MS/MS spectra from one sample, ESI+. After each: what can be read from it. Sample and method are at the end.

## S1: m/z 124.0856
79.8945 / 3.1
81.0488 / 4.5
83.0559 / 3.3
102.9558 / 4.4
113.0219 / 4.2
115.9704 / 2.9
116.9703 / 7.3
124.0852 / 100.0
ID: The ion is C6H10N3+. A better scan would help confirm this. Eluted at 11.2 min.

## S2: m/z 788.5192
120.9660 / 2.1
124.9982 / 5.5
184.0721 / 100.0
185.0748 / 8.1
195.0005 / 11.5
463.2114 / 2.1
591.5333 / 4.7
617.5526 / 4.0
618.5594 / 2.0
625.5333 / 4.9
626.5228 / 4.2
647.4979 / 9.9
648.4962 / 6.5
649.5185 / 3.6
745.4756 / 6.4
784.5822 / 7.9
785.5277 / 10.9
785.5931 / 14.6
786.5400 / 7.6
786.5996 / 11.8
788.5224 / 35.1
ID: Best ion formula, uncertain: C45H75NO8P+. Class: Glycerophospholipids. (p = 0.53). Eluted at 11.2 min.
Peak assignments: 124.9982: C2H6O4P+; 184.0721: C5H15NO4P+; 591.5333: C38H71O4+ loss of C7H4NO4P; 745.4756: C43H70O8P+ loss of C2H5N; 788.5224: C45H75NO8P+ (precursor)

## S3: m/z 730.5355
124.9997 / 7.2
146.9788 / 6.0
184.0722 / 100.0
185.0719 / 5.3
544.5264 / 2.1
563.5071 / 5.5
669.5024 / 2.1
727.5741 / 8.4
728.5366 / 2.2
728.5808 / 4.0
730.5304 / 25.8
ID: Probably PC 32:2, C40H76NO8P, as [M+H]+. (p = 0.84). Eluted at 11.2 min.
Peak assignments: 124.9997: C2H6O4P+; 184.0722: C5H15NO4P+; 730.5304: C40H77NO8P+ (precursor)

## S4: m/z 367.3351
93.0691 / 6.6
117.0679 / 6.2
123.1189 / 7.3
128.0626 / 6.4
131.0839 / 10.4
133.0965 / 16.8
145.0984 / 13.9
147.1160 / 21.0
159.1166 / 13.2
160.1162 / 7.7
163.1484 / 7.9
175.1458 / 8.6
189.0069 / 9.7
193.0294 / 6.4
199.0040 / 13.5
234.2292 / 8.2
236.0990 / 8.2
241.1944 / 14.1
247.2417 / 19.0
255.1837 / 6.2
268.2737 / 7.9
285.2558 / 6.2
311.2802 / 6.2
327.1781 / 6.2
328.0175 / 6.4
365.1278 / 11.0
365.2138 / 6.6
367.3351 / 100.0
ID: Best ion formula, uncertain: C27H43+. Eluted at 11.3 min.

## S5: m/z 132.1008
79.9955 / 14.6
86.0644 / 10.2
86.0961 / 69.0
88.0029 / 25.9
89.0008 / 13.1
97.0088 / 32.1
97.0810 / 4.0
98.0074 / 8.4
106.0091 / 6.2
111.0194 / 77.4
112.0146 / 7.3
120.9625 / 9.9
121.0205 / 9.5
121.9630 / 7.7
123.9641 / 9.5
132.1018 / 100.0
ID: The ion is C6H14NO2+. Eluted at 11.4 min.

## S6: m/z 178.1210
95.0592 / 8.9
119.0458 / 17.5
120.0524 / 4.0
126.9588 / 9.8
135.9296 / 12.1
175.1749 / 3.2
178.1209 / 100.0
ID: The ion is C11H16NO+. A better scan would help confirm this. Eluted at 11.4 min.

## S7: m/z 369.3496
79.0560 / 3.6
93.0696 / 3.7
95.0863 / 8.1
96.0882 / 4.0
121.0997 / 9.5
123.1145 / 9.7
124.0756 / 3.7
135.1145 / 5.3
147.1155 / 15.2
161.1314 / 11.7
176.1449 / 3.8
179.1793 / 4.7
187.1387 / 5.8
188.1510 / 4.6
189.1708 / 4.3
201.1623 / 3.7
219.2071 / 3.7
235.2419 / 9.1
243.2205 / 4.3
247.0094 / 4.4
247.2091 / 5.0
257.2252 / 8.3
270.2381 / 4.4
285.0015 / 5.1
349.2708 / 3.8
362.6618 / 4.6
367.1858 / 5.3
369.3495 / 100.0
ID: Best ion formula, uncertain: C27H45+. Eluted at 11.5 min.

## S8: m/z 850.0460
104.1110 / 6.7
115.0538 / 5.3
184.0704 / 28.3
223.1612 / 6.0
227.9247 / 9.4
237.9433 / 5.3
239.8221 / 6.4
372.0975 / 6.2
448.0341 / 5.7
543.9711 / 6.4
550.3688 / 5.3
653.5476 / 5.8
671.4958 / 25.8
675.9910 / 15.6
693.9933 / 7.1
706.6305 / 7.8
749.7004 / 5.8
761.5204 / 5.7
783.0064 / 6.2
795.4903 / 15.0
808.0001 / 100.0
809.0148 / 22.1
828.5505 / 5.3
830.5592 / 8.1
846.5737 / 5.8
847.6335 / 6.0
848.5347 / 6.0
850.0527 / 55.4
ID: Losses from the precursor: C3H6 to 808.0001. Low-mass fragments fit 115.0538 C9H7+. Formula: undetermined. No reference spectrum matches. Eluted at 11.5 min.

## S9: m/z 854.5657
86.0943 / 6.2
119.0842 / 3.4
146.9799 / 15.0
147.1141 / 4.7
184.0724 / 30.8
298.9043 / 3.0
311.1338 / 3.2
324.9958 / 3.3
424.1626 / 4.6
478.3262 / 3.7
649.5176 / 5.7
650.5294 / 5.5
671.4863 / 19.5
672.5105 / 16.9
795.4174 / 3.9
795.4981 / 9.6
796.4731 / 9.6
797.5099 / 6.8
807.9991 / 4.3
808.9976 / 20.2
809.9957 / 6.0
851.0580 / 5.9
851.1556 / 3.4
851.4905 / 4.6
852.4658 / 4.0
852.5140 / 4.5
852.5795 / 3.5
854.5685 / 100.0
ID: Best ion formula, uncertain: C48H82NNaO8P+. Eluted at 11.5 min.

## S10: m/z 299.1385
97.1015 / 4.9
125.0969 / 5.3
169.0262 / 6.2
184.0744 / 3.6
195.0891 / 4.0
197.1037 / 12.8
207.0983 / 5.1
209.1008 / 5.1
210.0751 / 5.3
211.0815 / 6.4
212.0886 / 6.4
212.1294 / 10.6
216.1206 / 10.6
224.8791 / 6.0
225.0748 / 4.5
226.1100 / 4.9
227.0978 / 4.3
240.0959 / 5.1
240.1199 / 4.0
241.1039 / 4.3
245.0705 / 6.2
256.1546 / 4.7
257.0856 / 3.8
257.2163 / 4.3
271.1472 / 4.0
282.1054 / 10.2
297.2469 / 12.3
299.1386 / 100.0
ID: Best ion formula, uncertain: C17H19N2O3+. Eluted at 11.6 min.

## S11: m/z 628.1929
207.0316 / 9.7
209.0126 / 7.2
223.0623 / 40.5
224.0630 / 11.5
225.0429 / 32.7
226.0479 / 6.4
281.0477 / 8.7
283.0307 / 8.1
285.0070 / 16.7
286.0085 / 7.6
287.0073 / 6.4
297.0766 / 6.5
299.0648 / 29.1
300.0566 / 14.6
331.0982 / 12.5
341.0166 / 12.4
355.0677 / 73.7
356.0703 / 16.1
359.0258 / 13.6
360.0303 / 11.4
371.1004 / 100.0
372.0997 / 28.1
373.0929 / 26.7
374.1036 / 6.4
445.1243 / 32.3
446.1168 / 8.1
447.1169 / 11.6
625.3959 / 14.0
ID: Reads as siloxane background ion. A better scan would help confirm this. (p = 0.93). Eluted at 11.7 min.

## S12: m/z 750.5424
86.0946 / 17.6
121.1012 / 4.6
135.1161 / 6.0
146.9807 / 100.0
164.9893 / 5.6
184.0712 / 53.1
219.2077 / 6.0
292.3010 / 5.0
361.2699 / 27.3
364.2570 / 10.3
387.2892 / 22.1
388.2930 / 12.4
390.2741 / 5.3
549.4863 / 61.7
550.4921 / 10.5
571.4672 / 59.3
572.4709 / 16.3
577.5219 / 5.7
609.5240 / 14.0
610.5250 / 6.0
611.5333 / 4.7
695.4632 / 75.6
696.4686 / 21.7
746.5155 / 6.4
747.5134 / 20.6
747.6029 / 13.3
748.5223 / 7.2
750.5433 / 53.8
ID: Best ion formula, uncertain: C43H77NO7P+. Eluted at 11.9 min.

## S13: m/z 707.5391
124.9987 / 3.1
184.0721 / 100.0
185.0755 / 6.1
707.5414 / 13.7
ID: A weak lead: PC 30:0, C38H76NO8P, [M+H]+. What was isolated is the M+1 isotope of that ion. (p = 0.70). Eluted at 12.0 min.

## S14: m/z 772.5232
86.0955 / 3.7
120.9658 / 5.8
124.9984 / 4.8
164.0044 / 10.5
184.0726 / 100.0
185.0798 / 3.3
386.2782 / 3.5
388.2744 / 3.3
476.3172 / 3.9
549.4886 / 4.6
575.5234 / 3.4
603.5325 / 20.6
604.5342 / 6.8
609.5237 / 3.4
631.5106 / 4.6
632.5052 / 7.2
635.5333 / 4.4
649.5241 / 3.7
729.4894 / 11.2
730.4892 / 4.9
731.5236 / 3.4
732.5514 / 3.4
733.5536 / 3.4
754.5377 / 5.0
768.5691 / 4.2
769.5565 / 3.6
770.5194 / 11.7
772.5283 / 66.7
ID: Best ion formula, uncertain: C45H75NO7P+. Eluted at 12.0 min.
Peak assignments: 124.9984: C2H6O4P+; 184.0726: C5H15NO4P+; 603.5325: C39H71O4+ loss of C6H4NO3P; 635.5333: C43H71O3+ loss of C2H4NO4P; 772.5283: C45H75NO7P+ (precursor)

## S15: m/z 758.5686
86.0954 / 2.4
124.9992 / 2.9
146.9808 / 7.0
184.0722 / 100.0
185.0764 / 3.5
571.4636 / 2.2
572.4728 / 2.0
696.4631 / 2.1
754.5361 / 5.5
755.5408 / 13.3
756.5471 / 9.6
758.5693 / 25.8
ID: A weak lead: PC 34:2, C42H80NO8P, [M+H]+. (p = 0.52). Eluted at 12.0 min.
Peak assignments: 184.0722: C5H15NO4P+; 758.5693: C42H81NO8P+ (precursor)

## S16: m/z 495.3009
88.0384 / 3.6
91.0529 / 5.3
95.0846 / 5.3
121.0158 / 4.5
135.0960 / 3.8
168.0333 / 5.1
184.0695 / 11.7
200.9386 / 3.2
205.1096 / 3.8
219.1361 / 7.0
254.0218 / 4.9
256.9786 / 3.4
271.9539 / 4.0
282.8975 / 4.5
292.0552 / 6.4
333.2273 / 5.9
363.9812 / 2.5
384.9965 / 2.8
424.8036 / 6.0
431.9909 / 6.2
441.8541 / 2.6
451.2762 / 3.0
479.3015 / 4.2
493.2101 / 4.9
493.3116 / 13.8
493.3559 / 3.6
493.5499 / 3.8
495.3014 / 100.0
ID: Low-mass fragments fit 95.0846 C7H11+, 88.0384 C3H6NO2+. Formula: undetermined. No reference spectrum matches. Eluted at 12.0 min.

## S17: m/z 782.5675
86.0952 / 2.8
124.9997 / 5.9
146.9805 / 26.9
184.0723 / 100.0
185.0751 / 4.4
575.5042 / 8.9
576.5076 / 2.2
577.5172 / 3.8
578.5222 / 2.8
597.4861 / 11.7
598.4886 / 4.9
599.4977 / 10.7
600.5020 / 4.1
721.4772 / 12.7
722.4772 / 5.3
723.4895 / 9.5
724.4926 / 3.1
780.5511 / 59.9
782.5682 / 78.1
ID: Best ion formula, uncertain: C42H82NNaO8P+. Class: Glycerophospholipids. (p = 0.86). Eluted at 12.1 min.
Peak assignments: 146.9805: C2H5NaO4P+; 597.4861: C39H65O4+ loss of C3H17NNaO4P; 723.4895: C39H73NaO8P+ loss of C3H9N; 782.5682: C42H82NNaO8P+ (precursor)

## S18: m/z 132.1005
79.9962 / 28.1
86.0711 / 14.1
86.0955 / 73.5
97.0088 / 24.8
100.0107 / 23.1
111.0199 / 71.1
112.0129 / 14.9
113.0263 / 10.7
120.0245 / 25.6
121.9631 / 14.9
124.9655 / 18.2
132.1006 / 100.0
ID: [M+H]+ of C6H13NO2; a weak lead is Leucine, CC(C)CC(N)C(=O)O or something close to it. Eluted at 12.1 min.

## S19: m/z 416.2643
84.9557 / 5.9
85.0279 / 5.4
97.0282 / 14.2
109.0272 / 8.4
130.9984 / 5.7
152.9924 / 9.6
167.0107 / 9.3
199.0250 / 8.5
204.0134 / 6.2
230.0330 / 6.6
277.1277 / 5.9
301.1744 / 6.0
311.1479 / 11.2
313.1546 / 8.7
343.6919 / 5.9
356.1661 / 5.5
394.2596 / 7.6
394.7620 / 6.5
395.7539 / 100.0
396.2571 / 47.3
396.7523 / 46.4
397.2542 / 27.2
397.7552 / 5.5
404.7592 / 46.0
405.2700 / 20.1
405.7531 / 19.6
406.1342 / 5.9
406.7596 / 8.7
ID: Losses from the precursor: HF to 396.2571. Low-mass fragments fit 85.0279 C4H5O2+. Formula: undetermined. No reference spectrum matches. Eluted at 12.2 min.

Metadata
Species: Mus musculus
Acquired on: maXis
Run details: health: autism spectrum disorder model
Data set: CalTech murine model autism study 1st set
